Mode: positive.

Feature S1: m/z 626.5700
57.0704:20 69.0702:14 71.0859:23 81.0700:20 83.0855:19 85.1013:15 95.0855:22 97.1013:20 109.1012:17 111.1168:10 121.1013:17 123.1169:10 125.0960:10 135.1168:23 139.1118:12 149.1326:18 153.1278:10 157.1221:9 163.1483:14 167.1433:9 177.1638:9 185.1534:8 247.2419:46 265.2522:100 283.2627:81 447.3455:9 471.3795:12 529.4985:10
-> Best ion formula, uncertain: C38H76NO5+. Observed at 7.2 min.
Peaks: 57.0704 C4H9+; 69.0702 C5H9+; 71.0859 C5H11+; 81.0700 C6H9+; 83.0855 C6H11+; 85.1013 C6H13+; 95.0855 C7H11+; 97.1013 C7H13+; 109.1012 C8H13+; 111.1168 C8H15+; 123.1169 C9H15+; 125.0960 C8H13O+; 139.1118 C9H15O+; 149.1326 C11H17+; 153.1278 C10H17O+; 157.1221 C9H17O2+; 163.1483 C12H19+; 167.1433 C11H19O+; 177.1638 C13H21+; 185.1534 C11H21O2+; 247.2419 C18H31+; 265.2522 C18H33O+; 283.2627 C18H35O2+; 529.4985 C36H65O2+ (loss of C2H11NO3)

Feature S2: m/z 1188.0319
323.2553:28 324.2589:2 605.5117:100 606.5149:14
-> Best ion formula, uncertain: C72H140NaO10+. This ion alone may not settle the call. Some main peaks are unassigned, so the spectrum may be mixed. Observed at 7.2 min.

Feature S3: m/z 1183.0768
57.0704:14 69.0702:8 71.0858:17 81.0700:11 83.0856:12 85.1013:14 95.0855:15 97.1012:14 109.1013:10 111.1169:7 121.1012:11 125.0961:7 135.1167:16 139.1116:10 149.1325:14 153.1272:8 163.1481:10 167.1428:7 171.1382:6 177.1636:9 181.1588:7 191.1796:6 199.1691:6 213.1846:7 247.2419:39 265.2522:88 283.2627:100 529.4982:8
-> Ion C72H144NO10+, likely [2M+NH4]+ of C36H70O5; structure open. This ion alone may not settle the call. Observed at 7.2 min.
Peaks: 57.0704 C4H9+; 69.0702 C5H9+; 71.0858 C5H11+; 81.0700 C6H9+; 83.0856 C6H11+; 85.1013 C6H13+; 95.0855 C7H11+; 97.1012 C7H13+; 109.1013 C8H13+; 111.1169 C8H15+; 125.0961 C8H13O+; 139.1116 C9H15O+; 149.1325 C11H17+; 153.1272 C10H17O+; 163.1481 C12H19+; 167.1428 C11H19O+; 171.1382 C10H19O2+; 177.1636 C13H21+; 181.1588 C12H21O+; 191.1796 C14H23+; 199.1691 C12H23O2+; 213.1846 C13H25O2+; 247.2419 C18H31+; 265.2522 C18H33O+; 283.2627 C18H35O2+

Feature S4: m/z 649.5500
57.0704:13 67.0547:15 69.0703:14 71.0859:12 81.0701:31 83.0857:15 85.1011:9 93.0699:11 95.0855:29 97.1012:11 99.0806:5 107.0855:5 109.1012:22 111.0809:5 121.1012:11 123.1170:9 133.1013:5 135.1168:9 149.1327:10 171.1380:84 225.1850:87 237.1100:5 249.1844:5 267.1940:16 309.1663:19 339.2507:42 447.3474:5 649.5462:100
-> Low-mass fragments fit 149.1327 C11H17+, 123.1170 C9H15+, 109.1012 C8H13+, 107.0855 C8H11+, 97.1012 C7H13+, 95.0855 C7H11+, 93.0699 C7H9+, 85.1011 C6H13+, 83.0857 C6H11+, 81.0701 C6H9+, 71.0859 C5H11+, 69.0703 C5H9+, 67.0547 C5H7+, 57.0704 C4H9+. Candidate ion formulas, none certain: C39H73N2O5+ (score 0.17, explains 100%); C37H78O6P+ (score 0.09, explains 100%). Observed at 7.3 min.

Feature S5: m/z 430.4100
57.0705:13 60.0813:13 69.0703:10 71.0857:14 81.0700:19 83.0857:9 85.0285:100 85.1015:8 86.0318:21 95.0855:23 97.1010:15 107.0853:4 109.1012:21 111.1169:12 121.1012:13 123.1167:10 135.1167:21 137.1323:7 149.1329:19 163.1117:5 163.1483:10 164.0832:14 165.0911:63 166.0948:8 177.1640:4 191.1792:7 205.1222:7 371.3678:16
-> Low-mass fragments fit 163.1483 C12H19+, 149.1329 C11H17+, 137.1323 C10H17+, 123.1167 C9H15+, 111.1169 C8H15+, 109.1012 C8H13+, 97.1010 C7H13+, 95.0855 C7H11+, 85.1015 C6H13+, 85.0285 C4H5O2+, 83.0857 C6H11+, 81.0700 C6H9+, 71.0857 C5H11+, 69.0703 C5H9+, 60.0813 C3H10N+, 57.0705 C4H9+. Possible markers: 85.0285 (the acylcarnitine marker). Observed at 7.4 min.

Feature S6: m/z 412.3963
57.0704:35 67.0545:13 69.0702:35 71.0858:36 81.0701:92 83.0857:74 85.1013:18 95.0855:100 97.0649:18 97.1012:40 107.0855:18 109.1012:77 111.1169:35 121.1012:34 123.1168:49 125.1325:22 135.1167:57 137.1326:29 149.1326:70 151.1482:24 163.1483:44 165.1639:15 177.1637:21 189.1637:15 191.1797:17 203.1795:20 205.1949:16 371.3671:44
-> Best ion formula, uncertain: C29H50N+. Likely class: Steroids and steroid derivatives. Observed at 7.4 min.
Peaks: 57.0704 C4H9+; 67.0545 C5H7+; 69.0702 C5H9+; 71.0858 C5H11+; 81.0701 C6H9+; 83.0857 C6H11+; 85.1013 C6H13+; 95.0855 C7H11+; 97.1012 C7H13+; 107.0855 C8H11+; 109.1012 C8H13+; 111.1169 C8H15+; 123.1168 C9H15+; 125.1325 C9H17+; 137.1326 C10H17+; 149.1326 C11H17+; 151.1482 C11H19+; 163.1483 C12H19+; 165.1639 C12H21+; 177.1637 C13H21+; 189.1637 C14H21+; 191.1797 C14H23+; 203.1795 C15H23+; 205.1949 C15H25+; 371.3671 C27H47+ (loss of C2H3N)

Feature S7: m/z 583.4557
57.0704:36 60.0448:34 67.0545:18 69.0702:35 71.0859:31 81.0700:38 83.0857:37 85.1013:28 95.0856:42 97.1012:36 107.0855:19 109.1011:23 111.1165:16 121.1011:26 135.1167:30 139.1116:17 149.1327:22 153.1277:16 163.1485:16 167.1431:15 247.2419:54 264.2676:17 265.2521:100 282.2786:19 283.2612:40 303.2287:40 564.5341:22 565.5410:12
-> Low-mass fragments fit 163.1485 C12H19+, 149.1327 C11H17+, 111.1165 C8H15+, 109.1011 C8H13+, 107.0855 C8H11+, 97.1012 C7H13+, 95.0856 C7H11+, 85.1013 C6H13+, 83.0857 C6H11+, 81.0700 C6H9+, 71.0859 C5H11+, 69.0702 C5H9+, 67.0545 C5H7+, 60.0448 C2H6NO+, 57.0704 C4H9+. Observed at 7.4 min.

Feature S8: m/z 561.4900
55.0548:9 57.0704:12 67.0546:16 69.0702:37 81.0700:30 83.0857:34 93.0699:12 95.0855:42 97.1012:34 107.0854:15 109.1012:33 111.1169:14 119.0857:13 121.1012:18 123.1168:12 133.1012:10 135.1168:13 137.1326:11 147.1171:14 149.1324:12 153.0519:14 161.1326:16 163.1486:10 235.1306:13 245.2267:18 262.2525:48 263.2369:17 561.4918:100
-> Composition C36H65O4+; not identified further. Observed at 7.4 min.
Peaks: 55.0548 C4H7+; 57.0704 C4H9+; 67.0546 C5H7+; 69.0702 C5H9+; 81.0700 C6H9+; 83.0857 C6H11+; 93.0699 C7H9+; 95.0855 C7H11+; 97.1012 C7H13+; 107.0854 C8H11+; 109.1012 C8H13+; 111.1169 C8H15+; 119.0857 C9H11+; 123.1168 C9H15+; 137.1326 C10H17+; 147.1171 C11H15+; 149.1324 C11H17+; 161.1326 C12H17+; 163.1486 C12H19+; 245.2267 C18H29+; 263.2369 C18H31O+; 561.4918 C36H65O4+ precursor

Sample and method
Organism or sample type: Homo sapiens
Instrument: Q Exactive
Material: feces
Extract: ethanol-water (9:1)
Clinical group: healthy
Method: C18 positive ESI, Q Exactive
Study: Amerindians UrbanizationGradient
Keywords: feces, urine, skin, urban
